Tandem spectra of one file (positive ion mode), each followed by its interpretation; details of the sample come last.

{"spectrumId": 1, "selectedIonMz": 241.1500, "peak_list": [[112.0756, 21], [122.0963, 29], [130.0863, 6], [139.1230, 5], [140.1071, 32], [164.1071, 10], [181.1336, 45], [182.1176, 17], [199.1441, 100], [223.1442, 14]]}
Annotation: Fragments with one fitting formula: 139.1230 C8H15N2+. Retention time: 700 s.

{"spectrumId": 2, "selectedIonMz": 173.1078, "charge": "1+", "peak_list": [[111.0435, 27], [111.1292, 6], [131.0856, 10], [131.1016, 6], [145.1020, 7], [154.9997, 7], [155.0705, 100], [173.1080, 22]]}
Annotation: Fragments with one fitting formula: 145.1020 C11H13+, 131.0856 C10H11+. Retention time: 713 s.

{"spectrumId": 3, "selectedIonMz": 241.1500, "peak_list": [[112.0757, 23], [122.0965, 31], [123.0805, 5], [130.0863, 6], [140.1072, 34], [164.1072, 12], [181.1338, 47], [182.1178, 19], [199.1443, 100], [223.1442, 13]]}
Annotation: No confident match or formula. Retention time: 844 s.

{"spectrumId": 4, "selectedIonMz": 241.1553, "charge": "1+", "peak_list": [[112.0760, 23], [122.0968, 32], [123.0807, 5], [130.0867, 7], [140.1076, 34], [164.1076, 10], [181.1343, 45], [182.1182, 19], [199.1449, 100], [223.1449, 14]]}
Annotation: Ion C12H21N2O3+, likely [M+H]+ of C12H20N2O3; structure open. Estimated probability 0.84. Retention time: 902 s.
Fragment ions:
m/z 112.0760 C6H10NO+
m/z 123.0807 C8H11O+
m/z 164.1076 C10H14NO+
m/z 199.1449 C10H19N2O2+
m/z 223.1449 C12H19N2O2+

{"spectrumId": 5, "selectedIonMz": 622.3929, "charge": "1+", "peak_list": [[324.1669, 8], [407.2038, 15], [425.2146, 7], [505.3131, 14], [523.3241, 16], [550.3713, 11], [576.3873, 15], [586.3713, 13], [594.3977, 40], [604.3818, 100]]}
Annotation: Precursor loses H2O to 604.3818, CO to 594.3977, 2 H2O to 586.3713, CH2O2 to 576.3873. Candidate ion formulas, none certain: C34H56NO9+ 0.84. The first would be C34H55NO9 as [M+H]+. Assuming C34H56NO9+: peaks explained: 604.3818 C34H54NO8+, 594.3977 C33H56NO8+, 586.3713 C34H52NO7+, 576.3873 C33H54NO7+, 550.3713 C31H52NO7+, 523.3241 C29H47O8+, 505.3131 C29H45O7+, 425.2146 C22H33O8+, 407.2038 C22H31O7+, 324.1669 C13H26NO8+. Retention time: 1170 s.

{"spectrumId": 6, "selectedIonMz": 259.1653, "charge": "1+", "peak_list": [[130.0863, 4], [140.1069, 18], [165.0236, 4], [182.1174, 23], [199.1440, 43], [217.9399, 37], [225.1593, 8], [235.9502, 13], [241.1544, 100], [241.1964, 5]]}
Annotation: Ion C12H23N2O4+, likely [M+H]+ of C12H22N2O4; structure open. Estimated probability 0.83. Retention time: 1266 s.
Fragment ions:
m/z 199.1440 C10H19N2O2+
m/z 241.1544 C12H21N2O3+

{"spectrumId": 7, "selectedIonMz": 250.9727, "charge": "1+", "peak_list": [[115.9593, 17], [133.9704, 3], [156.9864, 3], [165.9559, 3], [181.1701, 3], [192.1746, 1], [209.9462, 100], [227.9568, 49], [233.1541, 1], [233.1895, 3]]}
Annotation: Reads as inorganic or metal-containing ion. Estimated probability 0.80. Retention time: 1335 s.

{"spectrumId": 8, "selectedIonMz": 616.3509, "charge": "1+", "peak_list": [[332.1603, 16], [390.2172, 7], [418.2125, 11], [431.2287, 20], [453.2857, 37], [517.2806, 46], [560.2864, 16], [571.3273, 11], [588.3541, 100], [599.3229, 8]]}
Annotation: Tentative composition C35H46N5O5+. Estimated probability 0.68. Retention time: 1545 s.
Fragment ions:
m/z 332.1603 C17H22N3O4+
m/z 390.2172 C24H28N3O2+
m/z 418.2125 C25H28N3O3+
m/z 517.2806 C30H37N4O4+
m/z 560.2864 C31H38N5O5+
m/z 571.3273 C34H43N4O4+
m/z 588.3541 C34H46N5O4+
m/z 599.3229 C35H43N4O5+

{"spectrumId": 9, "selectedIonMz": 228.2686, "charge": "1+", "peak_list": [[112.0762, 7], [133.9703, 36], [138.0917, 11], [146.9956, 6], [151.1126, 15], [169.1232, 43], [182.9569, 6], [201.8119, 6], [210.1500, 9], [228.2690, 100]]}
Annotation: Unknown. Retention time: 1606 s.

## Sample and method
Source: Actinomycetes
Study design: Actinomycete strains were extracted with different solvents and profiled by LC-MS/MS to mine peptides and other novel compounds. The design compares extracts of several strains and extraction fractions.
Preparation in this study: Actinomycete culture extracts (ethyl acetate, DCM/MeOH and other fractions); UltiMate 3000 UPLC with Bruker Maxis Q-TOF, ESI.
Extract: ethyl acetate
Project: T ISH SEVEN STRAIN MODELLING
MassIVE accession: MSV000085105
